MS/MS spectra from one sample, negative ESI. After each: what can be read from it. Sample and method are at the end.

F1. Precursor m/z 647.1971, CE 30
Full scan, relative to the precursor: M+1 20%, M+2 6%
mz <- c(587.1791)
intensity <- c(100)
annotation <- c("C22H35O18- (C2H4O2 lost)")
Ion C24H39O20-, likely [M+CH3COO]- of C22H36O18; structure open. This ion alone may not settle the call. Elutes at 334 s.

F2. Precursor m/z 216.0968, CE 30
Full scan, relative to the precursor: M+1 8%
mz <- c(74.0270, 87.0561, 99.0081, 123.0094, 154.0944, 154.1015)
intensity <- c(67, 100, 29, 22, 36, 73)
Tentatively Alanyl-l-glutamine, CC(N)C(=O)NC(CCC(N)=O)C(=O)O or a related isomer (C8H15N3O4, [M-H]-). Elutes at 336 s.

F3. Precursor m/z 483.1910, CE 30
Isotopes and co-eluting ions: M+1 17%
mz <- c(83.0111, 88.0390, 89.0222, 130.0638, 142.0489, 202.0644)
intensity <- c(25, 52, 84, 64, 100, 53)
Tentative composition C18H27N8O8-. This ion alone may not settle the call. Elutes at 337 s.

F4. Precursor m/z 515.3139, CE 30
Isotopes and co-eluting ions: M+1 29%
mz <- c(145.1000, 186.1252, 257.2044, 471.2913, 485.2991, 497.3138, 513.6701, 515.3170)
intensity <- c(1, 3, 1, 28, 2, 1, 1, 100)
annotation <- c(NA, "C8H16N3O2-", NA, "C21H39N6O6- (C2H4O lost)", NA, NA, NA, "precursor")
Tentative composition C23H43N6O7-. Elutes at 337 s.

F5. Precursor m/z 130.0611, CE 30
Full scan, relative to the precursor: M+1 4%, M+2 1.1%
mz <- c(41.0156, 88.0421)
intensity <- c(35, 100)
Ion formula C4H8N3O2-; adduct and structure open. A better scan would help confirm this. Some main peaks are unassigned, so the spectrum may be mixed. Elutes at 337 s.

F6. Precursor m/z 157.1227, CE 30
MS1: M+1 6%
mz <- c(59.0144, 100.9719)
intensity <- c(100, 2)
annotation <- c("C2H3O2- (C7H14 lost)", NA)
Ion C9H17O2-, likely [M-H]- of C9H18O2; structure open. Elutes at 338 s.
Structure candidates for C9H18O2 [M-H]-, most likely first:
Heptyl acetate, CCCCCCCOC(C)=O 32%
not listed 68%

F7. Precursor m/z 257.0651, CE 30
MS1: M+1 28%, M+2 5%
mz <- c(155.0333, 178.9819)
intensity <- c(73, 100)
Tentative composition C11H13O7-. A better scan would help confirm this. Some main peaks are unassigned, so the spectrum may be mixed. Elutes at 338 s.

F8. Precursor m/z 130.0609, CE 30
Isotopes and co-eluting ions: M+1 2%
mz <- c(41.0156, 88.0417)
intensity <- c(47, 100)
annotation <- c(NA, "C3H6NO2- (CH2N2 lost)")
Ion formula C4H8N3O2-; adduct and structure open. Elutes at 338 s.

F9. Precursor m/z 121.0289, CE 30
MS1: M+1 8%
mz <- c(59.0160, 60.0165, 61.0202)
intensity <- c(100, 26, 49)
Ion formula C7H5O2-; adduct and structure open. A better scan would help confirm this. Some main peaks are unassigned, so the spectrum may be mixed. Elutes at 339 s.

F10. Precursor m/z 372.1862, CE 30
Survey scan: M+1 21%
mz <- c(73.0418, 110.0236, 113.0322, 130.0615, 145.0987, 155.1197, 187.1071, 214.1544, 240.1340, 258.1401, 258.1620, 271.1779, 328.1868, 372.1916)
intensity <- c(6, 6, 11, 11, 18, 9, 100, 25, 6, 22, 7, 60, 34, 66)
By mass alone: 73.0418 C2H5N2O-. Tentative formulas, best first: C15H26N5O6-, score 0.09. Elutes at 341 s.

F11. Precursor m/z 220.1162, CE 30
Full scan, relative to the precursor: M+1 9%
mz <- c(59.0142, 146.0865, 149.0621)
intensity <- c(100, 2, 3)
annotation <- c("C2H3O2-", NA, NA)
Ion C9H18NO5-, likely [M-H]- of C9H19NO5; structure open. A better scan would help confirm this. Elutes at 344 s.

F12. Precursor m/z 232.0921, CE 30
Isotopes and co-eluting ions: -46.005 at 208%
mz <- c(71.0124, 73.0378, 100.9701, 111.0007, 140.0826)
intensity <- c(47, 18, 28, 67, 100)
annotation <- c(NA, NA, NA, NA, "C6H10N3O- (C2H4O4 lost)")
Tentative composition C8H14N3O5-. A better scan would help confirm this. Elutes at 344 s.

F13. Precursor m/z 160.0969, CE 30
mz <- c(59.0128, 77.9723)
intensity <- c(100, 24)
annotation <- c("C2H3O2-", NA)
Tentatively Carnitine, C[N+](C)(C)CC(O)CC(=O)O or a related isomer (C7H15NO3, [M-H]-). A better scan would help confirm this. The spectrum may be mixed. Elutes at 344 s.
Structure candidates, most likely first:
Carnitine, C[N+](C)(C)CC(O)CC(=O)O as [M-H]- 44%
7-amino-3-hydroxyheptanoic acid, NCCCCC(O)CC(=O)O as [M-H]- (in silico) 3%
not listed 53%

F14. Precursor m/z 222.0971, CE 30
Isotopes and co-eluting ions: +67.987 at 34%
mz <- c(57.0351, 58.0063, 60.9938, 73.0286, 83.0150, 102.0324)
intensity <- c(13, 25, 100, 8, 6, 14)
annotation <- c("C3H5O-", NA, "CHO3-", "C3H5O2-", "C4H3O2-", NA)
Tentative composition C8H16NO6-. Elutes at 345 s.

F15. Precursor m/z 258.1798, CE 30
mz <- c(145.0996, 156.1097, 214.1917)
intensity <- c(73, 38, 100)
Ion formula C12H24N3O3-; adduct and structure open. A better scan would help confirm this. Elutes at 345 s.

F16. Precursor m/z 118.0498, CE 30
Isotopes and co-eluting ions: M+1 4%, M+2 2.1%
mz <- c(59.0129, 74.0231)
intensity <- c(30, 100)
annotation <- c("C2H3O2- (C2H5NO lost)", "C2H4NO2- (C2H4O lost)")
Ion C4H8NO3-, likely [M-H]- of C4H9NO3; structure open. Elutes at 345 s.
Structure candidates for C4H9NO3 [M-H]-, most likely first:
N-hydroxy-N-(1-hydroxyethyl)acetamide, CC(=O)N(O)C(C)O 45%
N,3-dihydroxybutanamide, CC(O)CC(=O)NO 5%
threonine, CC(O)C(N)C(=O)O 5%
N-hydroxy-N-(2-hydroxyethyl)acetamide, CC(=O)N(O)CCO 4%
not listed 41%

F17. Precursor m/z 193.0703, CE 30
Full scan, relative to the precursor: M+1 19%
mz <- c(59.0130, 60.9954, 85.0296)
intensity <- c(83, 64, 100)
annotation <- c("C2H3O2-", NA, "C4H5O2-")
Ion C7H13O6-, likely [M-H]- of C7H14O6; structure open. Elutes at 345 s.
Structure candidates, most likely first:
1,2,3,5,6-pentahydroxyheptan-4-one, CC(O)C(O)C(=O)C(O)C(O)CO as [M-H]- 10%
6-(hydroxymethyl)-3-methyloxane-2,3,4,5-tetrol, CC1(O)C(O)OC(CO)C(O)C1O as [M-H]- 4%
2,3,5-trihydroxyhexanal, CC(O)CC(O)C(O)C=O as [M+HCOO]- 3%
not listed 83%

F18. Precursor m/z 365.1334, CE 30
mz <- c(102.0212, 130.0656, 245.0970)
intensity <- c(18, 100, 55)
annotation <- c(NA, "C9H8N-", NA)
Tentatively Tryptophan 2-C-mannoside, NC(Cc1c(C2OC(CO)C(O)C(O)C2O)[nH]c2ccccc12)C(=O)O (C17H22N2O7, [M-H]-). A better scan would help confirm this. Elutes at 345 s.
Structure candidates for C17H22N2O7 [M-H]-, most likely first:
Tryptophan 2-C-mannoside, NC(Cc1c(C2OC(CO)C(O)C(O)C2O)[nH]c2ccccc12)C(=O)O 61%
O=C(O)C1Cc2c([nH]c3ccccc23)C(C(O)C(O)C(O)C(O)CO)N1 4%
NC(Cc1c[nH]c2ccccc12)C(=O)C(O)C(=O)C(O)C(O)C(O)CO 3%
not listed 32%

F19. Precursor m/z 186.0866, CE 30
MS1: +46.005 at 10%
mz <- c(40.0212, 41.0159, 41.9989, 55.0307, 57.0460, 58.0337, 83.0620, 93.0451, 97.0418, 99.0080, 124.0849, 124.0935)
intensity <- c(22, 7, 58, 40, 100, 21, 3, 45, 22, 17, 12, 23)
annotation <- c(NA, NA, "CNO-", "C2H3N2-", "C2H5N2-", NA, NA, "C5H5N2- (C2H7NO3 lost)", "C4H5N2O- (C3H7NO2 lost)", "C4H3O3- (C3H9N3 lost)", NA, NA)
Ion C7H12N3O3-, likely [M-H]- of C7H13N3O3; structure open. Elutes at 346 s.

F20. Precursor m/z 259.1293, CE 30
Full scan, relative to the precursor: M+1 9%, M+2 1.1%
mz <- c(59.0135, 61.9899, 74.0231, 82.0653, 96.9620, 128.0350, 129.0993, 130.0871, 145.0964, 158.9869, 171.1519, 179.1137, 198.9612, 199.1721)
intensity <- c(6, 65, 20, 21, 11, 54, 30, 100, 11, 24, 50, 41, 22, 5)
Tentative composition C11H19N2O5-. Elutes at 346 s.

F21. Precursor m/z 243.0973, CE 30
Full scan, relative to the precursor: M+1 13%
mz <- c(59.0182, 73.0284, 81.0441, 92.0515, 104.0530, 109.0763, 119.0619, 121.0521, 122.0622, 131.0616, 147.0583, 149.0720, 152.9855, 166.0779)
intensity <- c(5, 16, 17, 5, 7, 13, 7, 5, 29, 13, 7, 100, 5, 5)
annotation <- c(NA, "C3H5O2-", "C4H5N2-", "C6H6N-", NA, "C6H9N2-", "C7H7N2-", NA, "C7H8NO-", "C8H7N2-", NA, "C8H9N2O- (C2H6O4 lost)", NA, NA)
Tentative composition C10H15N2O5-. Elutes at 347 s.

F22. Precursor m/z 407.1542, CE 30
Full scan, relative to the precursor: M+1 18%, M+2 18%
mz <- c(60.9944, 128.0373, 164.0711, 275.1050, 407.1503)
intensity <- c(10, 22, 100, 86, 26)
annotation <- c("CHO3-", NA, "C9H10NO2-", "C14H15N2O4-", NA)
Tentatively Asn-Glu-Phe, NC(=O)CC(N)C(=O)NC(CCC(=O)O)C(=O)NC(Cc1ccccc1)C(=O)O or a related isomer (C18H24N4O7, [M-H]-). A better scan would help confirm this. Elutes at 347 s.
Structure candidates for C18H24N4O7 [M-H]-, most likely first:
Asn-Glu-Phe, NC(=O)CC(N)C(=O)NC(CCC(=O)O)C(=O)NC(Cc1ccccc1)C(=O)O 34%
not listed 66%

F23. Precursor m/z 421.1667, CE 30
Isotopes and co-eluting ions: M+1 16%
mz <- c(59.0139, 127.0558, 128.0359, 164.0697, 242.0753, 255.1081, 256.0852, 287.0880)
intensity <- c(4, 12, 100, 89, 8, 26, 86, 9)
annotation <- c("C2H3O2-", "C10H7-", "C5H6NO3-", NA, NA, "C10H15N4O4-", NA, "C11H15N2O7-")
Ion C19H25N4O7-, likely [M-H]- of C19H26N4O7; structure open. A better scan would help confirm this. Elutes at 347 s.
Structure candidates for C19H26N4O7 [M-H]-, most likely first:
Gln-Glu-Phe, NC(=O)CCC(N)C(=O)NC(CCC(=O)O)C(=O)NC(Cc1ccccc1)C(=O)O 30%
not listed 70%

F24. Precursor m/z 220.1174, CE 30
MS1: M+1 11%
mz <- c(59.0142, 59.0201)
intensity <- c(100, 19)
annotation <- c("C2H3O2-", NA)
Ion C9H18NO5-, likely [M-H]- of C9H19NO5; structure open. A better scan would help confirm this. Elutes at 347 s.

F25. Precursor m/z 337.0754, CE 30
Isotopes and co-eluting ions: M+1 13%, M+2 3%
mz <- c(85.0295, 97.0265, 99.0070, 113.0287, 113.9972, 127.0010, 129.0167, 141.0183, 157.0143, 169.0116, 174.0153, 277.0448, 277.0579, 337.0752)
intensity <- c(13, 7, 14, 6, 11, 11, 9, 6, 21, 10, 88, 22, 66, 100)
Mass differences fit C6H12O6 to 157.0143. By mass alone: 85.0295 C4H5O2-. Elutes at 348 s.

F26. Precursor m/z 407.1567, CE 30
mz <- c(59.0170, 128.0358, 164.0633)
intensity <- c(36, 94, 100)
annotation <- c(NA, "C5H6NO3-", NA)
Tentatively Asn-Glu-Phe, NC(=O)CC(N)C(=O)NC(CCC(=O)O)C(=O)NC(Cc1ccccc1)C(=O)O or a related isomer (C18H24N4O7, [M-H]-). A better scan would help confirm this. Elutes at 348 s.
Structure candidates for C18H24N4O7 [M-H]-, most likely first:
Asn-Glu-Phe, NC(=O)CC(N)C(=O)NC(CCC(=O)O)C(=O)NC(Cc1ccccc1)C(=O)O 34%
not listed 66%

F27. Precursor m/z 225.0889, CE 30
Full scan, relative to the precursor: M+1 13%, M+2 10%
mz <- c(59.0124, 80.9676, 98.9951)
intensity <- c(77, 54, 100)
annotation <- c("C2H3O2-", NA, NA)
Tentative composition C10H13N2O4-. Elutes at 348 s.
Structure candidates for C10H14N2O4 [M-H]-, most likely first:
Porphobilinogen, NCc1[nH]cc(CCC(=O)O)c1CC(=O)O 15%
not listed 85%

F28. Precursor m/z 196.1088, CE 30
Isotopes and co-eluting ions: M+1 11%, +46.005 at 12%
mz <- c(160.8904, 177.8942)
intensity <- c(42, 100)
Ion formula C9H14N3O2-; adduct and structure open. A better scan would help confirm this. Some main peaks are unassigned, so the spectrum may be mixed. Elutes at 351 s.

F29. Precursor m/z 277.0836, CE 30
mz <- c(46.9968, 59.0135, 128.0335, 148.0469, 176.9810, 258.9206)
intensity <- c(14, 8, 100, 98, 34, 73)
Tentative composition C10H17N2O5S-. A better scan would help confirm this. Some main peaks are unassigned, so the spectrum may be mixed. Elutes at 351 s.

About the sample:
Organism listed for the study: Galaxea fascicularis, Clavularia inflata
MS platform: ABI Sciex 6600 TripleTOF
Sample: material: whole coral holobiont; time: 72 h; method: HILIC, negative mode; treatment: heat stress (33 °C); chromatography: HILIC; ACQUITY UPLC BEH Amide (100 x 2.1mm,1.7um)
Data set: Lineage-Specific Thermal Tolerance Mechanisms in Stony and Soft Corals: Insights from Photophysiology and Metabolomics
